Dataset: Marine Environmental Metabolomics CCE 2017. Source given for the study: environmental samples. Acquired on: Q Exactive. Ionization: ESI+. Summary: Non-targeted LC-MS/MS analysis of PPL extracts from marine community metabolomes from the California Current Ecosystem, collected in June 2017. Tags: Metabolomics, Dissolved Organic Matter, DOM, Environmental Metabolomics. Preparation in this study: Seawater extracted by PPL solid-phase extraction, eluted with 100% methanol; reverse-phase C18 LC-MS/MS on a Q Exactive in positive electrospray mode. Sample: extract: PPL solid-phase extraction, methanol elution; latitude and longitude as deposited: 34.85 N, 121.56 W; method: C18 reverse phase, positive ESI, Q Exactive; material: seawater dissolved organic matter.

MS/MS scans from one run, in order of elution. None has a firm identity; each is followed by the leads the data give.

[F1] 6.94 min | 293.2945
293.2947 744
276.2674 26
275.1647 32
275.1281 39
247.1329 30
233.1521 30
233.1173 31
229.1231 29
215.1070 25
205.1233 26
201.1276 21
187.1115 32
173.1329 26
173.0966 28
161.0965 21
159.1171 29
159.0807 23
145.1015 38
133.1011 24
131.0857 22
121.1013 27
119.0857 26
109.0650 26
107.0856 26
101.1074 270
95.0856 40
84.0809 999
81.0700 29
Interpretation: Formula candidates: C19H37N2+, score 0.75. Top candidate: [M+H]+ of C19H36N2. Assuming C19H37N2+: main product ions: 101.1074 C5H13N2+, 95.0856 C7H11+, 84.0809 C5H10N+. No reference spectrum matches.

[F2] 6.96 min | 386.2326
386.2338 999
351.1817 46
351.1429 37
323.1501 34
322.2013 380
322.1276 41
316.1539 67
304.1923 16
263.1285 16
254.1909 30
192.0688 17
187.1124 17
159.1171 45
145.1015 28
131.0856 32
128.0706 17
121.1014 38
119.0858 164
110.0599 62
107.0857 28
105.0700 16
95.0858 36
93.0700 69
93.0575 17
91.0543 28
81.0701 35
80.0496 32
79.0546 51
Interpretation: Formula candidates: C23H32NO4+, score 0.81. Assuming C23H32NO4+: fragments: 322.2013 C18H28NO4+, 316.1539 C18H22NO4+, 263.1285 C15H19O4+, 254.1909 C18H24N+, 187.1124 C13H15O+, 159.1171 C12H15+, 131.0856 C10H11+, 128.0706 C6H10NO2+, 121.1014 C9H13+, 119.0858 C9H11+, 110.0599 C6H8NO+, 107.0857 C8H11+, 105.0700 C8H9+, 95.0858 C7H11+, 93.0700 C7H9+, 91.0543 C7H7+, 81.0701 C6H9+, 80.0496 C5H6N+, 79.0546 C6H7+. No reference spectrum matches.

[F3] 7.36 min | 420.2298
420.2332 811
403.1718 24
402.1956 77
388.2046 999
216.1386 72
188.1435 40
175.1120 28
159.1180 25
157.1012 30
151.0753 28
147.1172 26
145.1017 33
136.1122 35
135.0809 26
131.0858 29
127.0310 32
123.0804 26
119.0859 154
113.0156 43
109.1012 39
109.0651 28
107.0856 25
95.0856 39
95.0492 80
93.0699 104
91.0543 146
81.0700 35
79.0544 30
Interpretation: Losses from the precursor: CH4O to 388.2046. Fragments with one fitting formula: 119.0859 C9H11+, 95.0492 C6H7O+, 93.0699 C7H9+, 91.0543 C7H7+. Formula candidates: C23H35NO4P+, score 0.17. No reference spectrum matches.

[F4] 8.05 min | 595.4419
595.4432 982 C32H59N4O6+ precursor
577.4318 56 C32H57N4O5+
498.3910 48 C27H52N3O5+
482.3578 225 C26H48N3O5+
423.3585 161 C25H47N2O3+
385.3067 39
367.2964 59 C21H39N2O3+
310.2733 999 C19H36NO2+
184.0735 31
173.0922 460 C7H13N2O3+
116.0705 183 C5H10NO2+
86.0966 76 C5H12N+
Interpretation: Tentative composition C32H59N4O6+.

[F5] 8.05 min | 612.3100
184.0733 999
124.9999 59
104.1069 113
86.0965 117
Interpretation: Fragments with one fitting formula: 104.1069 C5H14NO+, 86.0965 C5H12N+. No formula scored well. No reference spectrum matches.

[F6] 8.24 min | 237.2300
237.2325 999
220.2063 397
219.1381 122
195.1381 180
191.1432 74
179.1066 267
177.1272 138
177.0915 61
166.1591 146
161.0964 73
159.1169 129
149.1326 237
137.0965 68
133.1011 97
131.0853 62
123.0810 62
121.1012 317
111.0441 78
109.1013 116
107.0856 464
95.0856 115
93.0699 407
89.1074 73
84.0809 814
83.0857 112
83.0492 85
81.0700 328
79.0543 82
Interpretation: Fragments with one fitting formula: 89.1074 C4H13N2+. No formula scored well. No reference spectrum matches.

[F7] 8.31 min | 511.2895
349.2376 999 C21H33O4+
275.1995 224
257.1900 993 C18H25O+
239.1797 603 C18H23+
229.1954 206 C17H25+
197.1328 229 C15H17+
183.1171 316 C14H15+
173.1325 925 C13H17+
171.1171 299 C13H15+
169.1012 208 C13H13+
161.1322 230 C12H17+
159.1170 696 C12H15+
157.1004 285 C12H13+
147.1170 313 C11H15+
145.1010 459
143.0854 184 C11H11+
133.1010 320
131.0855 555 C10H11+
129.0698 200 C10H9+
119.0855 432 C9H11+
117.0697 365 C9H9+
105.0698 354 C8H9+
95.0858 241 C7H11+
93.0700 180 C7H9+
91.0542 316 C7H7+
85.0285 205 C4H5O2+
81.0699 245 C6H9+
79.0545 221 C6H7+
Interpretation: Tentatively the lipid MGMG 18:5 (C27H42O9, [M+H]+).

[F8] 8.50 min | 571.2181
356.9457 22
345.2040 999 C19H30NaO4+
341.0534 86 C11H17O10S+
312.7375 20
249.0023 28
248.9637 21
230.9935 65 C6H8NaO6S+
185.1333 24
184.0732 189 C9H12O4+•
147.0805 22
119.0858 22
115.0365 94 C3H8NaO3+
104.1074 28
95.0493 25
81.0704 20
Interpretation: Tentatively the lipid SQMG 16:4 (C25H40O11S, [M+Na]+).

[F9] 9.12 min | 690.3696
257.1899 460 C18H25O+
239.1796 502 C18H23+
229.1959 319 C17H25+
215.1796 999 C16H23+
213.1639 208 C16H21+
175.1484 244 C13H19+
173.1328 407 C13H17+
163.0597 209 C6H11O5+
161.1324 130 C12H17+
159.1167 379 C12H15+
157.1012 221 C12H13+
147.1170 242 C11H15+
145.1015 421
145.0497 264 C6H9O4+
133.1010 374
131.0855 351 C10H11+
127.0391 200 C6H7O3+
121.1013 262 C9H13+
119.0854 385 C9H11+
109.1013 256 C8H13+
105.0700 306 C8H9+
95.0855 240 C7H11+
93.0699 263 C7H9+
91.0543 208 C7H7+
91.0392 375 C3H7O3+
85.0285 269 C4H5O2+
81.0702 204 C6H9+
79.0546 213 C6H7+
Interpretation: Tentative composition C33H56NO14+.

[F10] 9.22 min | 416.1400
416.1349 101 C20H28Cl2NO4+ precursor
341.1075 58 C18H23Cl2O2+
308.1077 56
305.1300 94 C18H22ClO2+
269.1544 81 C18H21O2+
267.1370 74
223.0520 83 C12H12ClO2+
195.0570 198 C11H12ClO+
173.0956 59 C12H13O+
171.1171 72 C13H15+
166.0861 169 C9H12NO2+
161.0966 189 C11H13O+
159.0802 90 C11H11O+
157.1008 80 C12H13+
145.1016 63
143.0857 96 C11H11+
133.1017 167
131.0855 102 C10H11+
126.0914 618 C7H12NO+
121.1013 95 C9H13+
119.0854 66 C9H11+
109.0649 999 C7H9O+
107.0856 62 C8H11+
105.0701 82 C8H9+
95.0857 99 C7H11+
93.0700 55 C7H9+
81.0700 466 C6H9+
79.0544 94 C6H7+
Interpretation: Tentative composition C20H28Cl2NO4+.

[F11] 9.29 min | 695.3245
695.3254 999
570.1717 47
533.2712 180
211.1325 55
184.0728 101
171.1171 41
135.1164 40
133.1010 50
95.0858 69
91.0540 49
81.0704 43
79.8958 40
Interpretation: Losses from the precursor: C6H10O5 to 533.2712. Formula candidates: C33H52NaO14+, score 0.59. Top candidate: [M+Na]+ of C33H52O14. Assuming C33H52NaO14+: assigned ions: 533.2712 C27H42NaO9+, 211.1325 C12H19O3+, 171.1171 C13H15+, 135.1164 C10H15+, 95.0858 C7H11+, 91.0540 C7H7+, 81.0704 C6H9+. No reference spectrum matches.

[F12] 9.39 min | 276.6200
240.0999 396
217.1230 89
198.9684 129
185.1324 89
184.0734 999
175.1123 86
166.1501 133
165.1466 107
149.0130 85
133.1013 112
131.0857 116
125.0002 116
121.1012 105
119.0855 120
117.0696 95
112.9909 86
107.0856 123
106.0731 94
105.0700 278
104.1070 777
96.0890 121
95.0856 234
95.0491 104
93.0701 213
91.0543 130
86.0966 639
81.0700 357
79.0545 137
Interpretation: No formula scored well. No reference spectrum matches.

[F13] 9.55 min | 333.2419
315.1955 627
297.1837 654
213.1272 340
185.1326 380 C14H17+
171.1167 481 C13H15+
161.0960 425 C11H13O+
159.1170 476 C12H15+
157.1017 441 C12H13+
149.0960 960 C10H13O+
147.0806 446 C10H11O+
145.1013 589
143.0857 345 C11H11+
133.1011 559
131.0856 683 C10H11+
129.0696 331 C10H9+
121.1013 535 C9H13+
119.0857 829 C9H11+
117.0701 466 C9H9+
109.1013 352 C8H13+
109.0649 417 C7H9O+
107.0856 829 C8H11+
105.0699 902 C8H9+
95.0855 658 C7H11+
95.0491 335 C6H7O+
93.0699 999 C7H9+
91.0543 704 C7H7+
81.0700 727 C6H9+
79.0544 768 C6H7+
Interpretation: C21H33O3+; most likely C21H32O3 as [M+H]+. No structure assigned.

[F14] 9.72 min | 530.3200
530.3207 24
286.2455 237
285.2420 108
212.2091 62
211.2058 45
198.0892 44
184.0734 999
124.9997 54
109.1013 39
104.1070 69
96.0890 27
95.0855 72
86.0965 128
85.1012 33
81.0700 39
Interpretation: Fragments with one fitting formula: 104.1070 C5H14NO+, 95.0855 C7H11+, 86.0965 C5H12N+. Formula candidates: C25H50NNaO7P+, score 0.27. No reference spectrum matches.

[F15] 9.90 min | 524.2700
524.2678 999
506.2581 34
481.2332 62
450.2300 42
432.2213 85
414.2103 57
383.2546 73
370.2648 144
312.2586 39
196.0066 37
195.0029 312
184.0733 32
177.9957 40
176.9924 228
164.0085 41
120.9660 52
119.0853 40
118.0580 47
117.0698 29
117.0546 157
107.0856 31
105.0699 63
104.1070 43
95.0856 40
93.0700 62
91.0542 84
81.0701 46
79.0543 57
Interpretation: Fragments with one fitting formula: 119.0853 C9H11+, 117.0698 C9H9+, 117.0546 C5H9O3+, 107.0856 C8H11+, 105.0699 C8H9+, 104.1070 C5H14NO+, 95.0856 C7H11+, 93.0700 C7H9+, 91.0542 C7H7+, 81.0701 C6H9+, 79.0543 C6H7+. Commonly read as 91.0542 (benzyl or tropylium), though other structures fit. No formula scored well. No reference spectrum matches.
